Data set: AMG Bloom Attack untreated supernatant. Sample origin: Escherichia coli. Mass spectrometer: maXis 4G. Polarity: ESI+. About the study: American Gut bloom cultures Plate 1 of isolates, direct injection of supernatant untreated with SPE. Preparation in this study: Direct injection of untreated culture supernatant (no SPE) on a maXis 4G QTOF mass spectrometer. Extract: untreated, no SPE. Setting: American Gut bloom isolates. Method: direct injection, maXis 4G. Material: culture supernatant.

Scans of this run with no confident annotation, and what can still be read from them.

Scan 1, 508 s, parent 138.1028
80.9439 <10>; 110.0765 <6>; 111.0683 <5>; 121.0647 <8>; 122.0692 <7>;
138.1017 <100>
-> Likely formula C7H11N3 ([M+H]+, ion C7H12N3+).

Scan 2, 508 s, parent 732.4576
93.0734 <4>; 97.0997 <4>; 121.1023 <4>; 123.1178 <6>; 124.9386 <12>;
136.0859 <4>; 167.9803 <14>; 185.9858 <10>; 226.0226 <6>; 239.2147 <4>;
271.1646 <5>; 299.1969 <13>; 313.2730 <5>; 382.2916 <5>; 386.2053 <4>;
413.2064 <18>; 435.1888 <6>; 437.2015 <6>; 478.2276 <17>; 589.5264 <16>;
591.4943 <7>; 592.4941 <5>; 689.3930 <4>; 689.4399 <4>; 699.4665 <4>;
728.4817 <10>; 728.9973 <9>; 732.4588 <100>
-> By mass alone: 123.1178 C9H15+, 121.1023 C9H13+.

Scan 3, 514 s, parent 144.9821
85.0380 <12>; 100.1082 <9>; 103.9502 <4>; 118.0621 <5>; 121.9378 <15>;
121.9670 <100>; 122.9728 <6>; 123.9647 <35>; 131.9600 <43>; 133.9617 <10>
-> Reads as inorganic or metal-containing ion. (p = 0.80)

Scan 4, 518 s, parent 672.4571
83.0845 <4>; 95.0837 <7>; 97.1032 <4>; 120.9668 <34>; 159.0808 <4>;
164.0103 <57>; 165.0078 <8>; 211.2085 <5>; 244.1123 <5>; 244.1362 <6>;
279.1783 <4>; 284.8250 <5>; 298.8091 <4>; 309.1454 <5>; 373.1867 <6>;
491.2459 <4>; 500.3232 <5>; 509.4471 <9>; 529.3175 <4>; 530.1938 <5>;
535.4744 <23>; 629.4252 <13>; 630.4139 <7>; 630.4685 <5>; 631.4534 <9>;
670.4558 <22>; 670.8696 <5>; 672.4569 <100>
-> Likely formula C34H68NO8P ([M+Na]+, ion C34H68NNaO8P+). (p = 0.75).
Peaks: 159.0808 C11H11O+; 630.4139 C31H62NNaO8P+ (loss of C3H6); 672.4569 precursor

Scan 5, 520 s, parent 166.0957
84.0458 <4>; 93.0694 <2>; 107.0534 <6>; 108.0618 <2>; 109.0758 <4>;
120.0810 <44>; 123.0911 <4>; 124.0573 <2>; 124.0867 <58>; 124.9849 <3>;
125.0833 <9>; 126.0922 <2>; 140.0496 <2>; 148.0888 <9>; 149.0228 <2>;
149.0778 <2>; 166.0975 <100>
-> Likely formula C8H11N3O ([M+H]+, ion C8H12N3O+). (p = 0.84).
Peaks: 109.0758 C6H9N2+ (loss of C2H3NO); 123.0911 C7H11N2+ (loss of HNCO); 124.0867 C6H10N3+ (loss of C2H2O); 166.0975 precursor

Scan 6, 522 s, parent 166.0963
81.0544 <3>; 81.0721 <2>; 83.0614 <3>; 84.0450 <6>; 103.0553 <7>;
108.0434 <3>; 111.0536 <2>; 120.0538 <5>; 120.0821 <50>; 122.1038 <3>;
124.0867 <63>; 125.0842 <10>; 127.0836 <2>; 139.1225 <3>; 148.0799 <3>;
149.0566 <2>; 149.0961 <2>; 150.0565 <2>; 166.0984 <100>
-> By mass alone: 124.0867 C6H10N3+, 84.0450 C4H6NO+, 83.0614 C4H7N2+.

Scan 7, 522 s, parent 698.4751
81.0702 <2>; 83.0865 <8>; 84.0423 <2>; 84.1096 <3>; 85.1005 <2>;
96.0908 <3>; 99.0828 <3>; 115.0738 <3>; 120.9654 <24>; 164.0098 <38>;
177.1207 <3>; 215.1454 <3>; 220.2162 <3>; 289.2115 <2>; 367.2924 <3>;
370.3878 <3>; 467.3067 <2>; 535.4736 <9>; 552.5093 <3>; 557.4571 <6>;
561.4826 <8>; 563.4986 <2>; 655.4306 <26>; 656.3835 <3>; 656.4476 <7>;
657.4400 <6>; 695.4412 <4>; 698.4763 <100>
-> Likely the lipid PE 31:1 (C36H70NO8P, [M+Na]+). (p = 0.88).
Peaks: 81.0702 C6H9+; 83.0865 C6H11+; 84.0423 C2H7NNaO+; 85.1005 C6H13+; 561.4826 C34H66NaO4+ (loss of C2H4NO4P); 563.4986 C34H68NaO4+ (loss of C2H2NO4P); 655.4306 C34H65NaO8P+ (loss of C2H5N); 698.4763 precursor

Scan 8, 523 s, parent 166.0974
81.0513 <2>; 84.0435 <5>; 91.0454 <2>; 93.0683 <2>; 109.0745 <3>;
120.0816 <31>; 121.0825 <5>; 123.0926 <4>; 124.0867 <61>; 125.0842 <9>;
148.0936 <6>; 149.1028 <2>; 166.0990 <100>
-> Likely formula C8H11N3O ([M+H]+, ion C8H12N3O+). This scan alone may not settle the call. (p = 0.91).
Possible structures for C8H11N3O [M+H]+ (probability): N-(2,5-dimethylpyrimidin-4-yl)acetamide, CC(=O)Nc1nc(C)ncc1C (in silico): 0.07; N-(4,6-dimethylpyrimidin-2-yl)acetamide, CC(=O)Nc1nc(C)cc(C)n1: 0.03; not listed: 0.90
Peaks: 84.0435 C4H6NO+ (loss of C4H6N2); 123.0926 C7H11N2+ (loss of HNCO); 124.0867 C6H10N3+ (loss of C2H2O); 166.0990 precursor

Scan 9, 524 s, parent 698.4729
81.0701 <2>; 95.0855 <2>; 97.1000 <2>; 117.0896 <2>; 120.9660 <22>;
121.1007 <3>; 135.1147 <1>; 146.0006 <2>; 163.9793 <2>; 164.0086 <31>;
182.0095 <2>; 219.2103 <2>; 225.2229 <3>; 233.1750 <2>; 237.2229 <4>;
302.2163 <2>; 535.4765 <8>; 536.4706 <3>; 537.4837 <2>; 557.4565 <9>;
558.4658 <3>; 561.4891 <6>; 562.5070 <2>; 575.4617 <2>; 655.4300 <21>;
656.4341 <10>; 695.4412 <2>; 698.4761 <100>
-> Lipid PE 31:1 (C36H70NO8P, [M+Na]+); chains and positions are not fixed. This scan alone may not settle the call. (p = 0.92).
Peaks: 81.0701 C6H9+; 95.0855 C7H11+; 121.1007 C9H13+; 146.0006 C4H5NO3P+; 164.0086 C2H8NNaO4P+; 182.0095 C7H4NO5+; 219.2103 C16H27+; 225.2229 C15H29O+; 233.1750 C12H25O4+; 237.2229 C16H29O+; 557.4565 C34H62NaO4+ (loss of C2H8NO4P); 575.4617 C34H64NaO5+ (loss of C2H6NO3P); 655.4300 C34H65NaO8P+ (loss of C2H5N); 698.4761 precursor

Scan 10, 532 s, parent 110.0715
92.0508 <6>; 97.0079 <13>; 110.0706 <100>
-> The ion is C5H8N3+. This scan alone may not settle the call.

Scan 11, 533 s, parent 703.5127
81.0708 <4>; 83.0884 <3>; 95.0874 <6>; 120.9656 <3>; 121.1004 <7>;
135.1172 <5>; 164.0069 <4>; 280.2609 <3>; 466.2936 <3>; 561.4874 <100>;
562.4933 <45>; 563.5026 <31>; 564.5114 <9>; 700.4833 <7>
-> Ion formula probably C38H73NO8P+.

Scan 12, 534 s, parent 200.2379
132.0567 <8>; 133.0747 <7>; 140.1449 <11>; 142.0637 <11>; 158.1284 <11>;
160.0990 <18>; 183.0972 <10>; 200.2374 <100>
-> Ion formula probably C13H30N+.

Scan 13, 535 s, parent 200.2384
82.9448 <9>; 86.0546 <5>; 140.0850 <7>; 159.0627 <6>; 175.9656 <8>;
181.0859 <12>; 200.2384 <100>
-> Ion formula probably C13H30N+.

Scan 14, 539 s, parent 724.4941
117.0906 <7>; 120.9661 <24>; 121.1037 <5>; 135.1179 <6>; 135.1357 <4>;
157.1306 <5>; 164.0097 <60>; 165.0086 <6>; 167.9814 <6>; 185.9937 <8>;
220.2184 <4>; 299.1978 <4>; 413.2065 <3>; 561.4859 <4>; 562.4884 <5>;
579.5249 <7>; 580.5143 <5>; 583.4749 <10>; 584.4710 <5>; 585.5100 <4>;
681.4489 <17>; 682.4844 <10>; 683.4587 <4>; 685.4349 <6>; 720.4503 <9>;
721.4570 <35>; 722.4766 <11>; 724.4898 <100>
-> Ion formula probably C38H72NNaO8P+.
Peaks: 117.0906 C6H13O2+; 135.1179 C10H15+; 167.9814 C4H4NNaO3P+; 185.9937 C4H6NNaO4P+; 584.4710 C37H62NO4+ (loss of CH10NaO4P); 681.4489 C36H67NaO8P+ (loss of C2H5N); 682.4844 C38H69NO7P+ (loss of H3NaO); 683.4587 C36H69NaO8P+ (loss of C2H3N); 724.4898 precursor

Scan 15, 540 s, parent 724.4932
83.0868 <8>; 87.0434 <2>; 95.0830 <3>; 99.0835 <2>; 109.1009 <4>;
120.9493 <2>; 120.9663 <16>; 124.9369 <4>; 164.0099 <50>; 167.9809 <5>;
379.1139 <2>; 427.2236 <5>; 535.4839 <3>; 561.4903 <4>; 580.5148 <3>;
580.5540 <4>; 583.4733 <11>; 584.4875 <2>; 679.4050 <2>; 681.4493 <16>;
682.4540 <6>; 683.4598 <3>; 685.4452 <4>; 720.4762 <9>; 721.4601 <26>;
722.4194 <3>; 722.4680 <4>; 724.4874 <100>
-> Likely formula C38H72NO8P ([M+Na]+, ion C38H72NNaO8P+). Class: Glycerophospholipids. (p = 0.75).
Peaks: 87.0434 C4H7O2+; 109.1009 C8H13+; 561.4903 C36H65O4+ (loss of C2H7NNaO4P); 681.4493 C36H67NaO8P+ (loss of C2H5N); 724.4874 precursor

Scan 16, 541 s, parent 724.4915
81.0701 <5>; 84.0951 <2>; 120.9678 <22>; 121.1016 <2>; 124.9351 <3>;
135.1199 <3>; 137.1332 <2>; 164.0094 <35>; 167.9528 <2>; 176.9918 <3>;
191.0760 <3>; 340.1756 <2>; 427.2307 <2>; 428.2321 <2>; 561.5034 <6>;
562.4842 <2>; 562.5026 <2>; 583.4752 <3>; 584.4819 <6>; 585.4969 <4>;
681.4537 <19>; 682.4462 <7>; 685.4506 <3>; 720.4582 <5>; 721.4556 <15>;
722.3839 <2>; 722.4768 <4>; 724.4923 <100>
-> Likely formula C38H72NO8P ([M+Na]+, ion C38H72NNaO8P+). (p = 0.75).
Peaks: 81.0701 C6H9+; 120.9678 C2H2O4P+; 121.1016 C9H13+; 137.1332 C10H17+; 164.0094 C2H8NNaO4P+; 176.9918 C3H7NaO5P+; 682.4462 C35H66NNaO8P+ (loss of C3H6); 724.4923 precursor

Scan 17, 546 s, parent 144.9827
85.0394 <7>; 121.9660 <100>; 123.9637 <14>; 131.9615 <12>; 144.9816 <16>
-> Reads as inorganic or metal-containing ion. (p = 0.80)

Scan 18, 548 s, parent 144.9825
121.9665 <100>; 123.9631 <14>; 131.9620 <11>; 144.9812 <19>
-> Reads as inorganic or metal-containing ion. (p = 0.80)

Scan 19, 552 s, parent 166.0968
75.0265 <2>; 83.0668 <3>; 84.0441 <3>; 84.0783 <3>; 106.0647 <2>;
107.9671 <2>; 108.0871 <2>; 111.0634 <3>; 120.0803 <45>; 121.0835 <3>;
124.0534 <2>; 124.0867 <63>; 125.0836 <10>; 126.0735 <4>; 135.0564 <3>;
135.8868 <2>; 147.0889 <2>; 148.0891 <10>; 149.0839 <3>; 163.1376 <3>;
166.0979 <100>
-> Likely formula C8H11N3O ([M+H]+, ion C8H12N3O+). This scan alone may not settle the call. (p = 0.72).
Peaks: 84.0441 C4H6NO+ (loss of C4H6N2); 124.0867 C6H10N3+ (loss of C2H2O); 135.0564 C7H7N2O+ (loss of CH5N); 166.0979 precursor
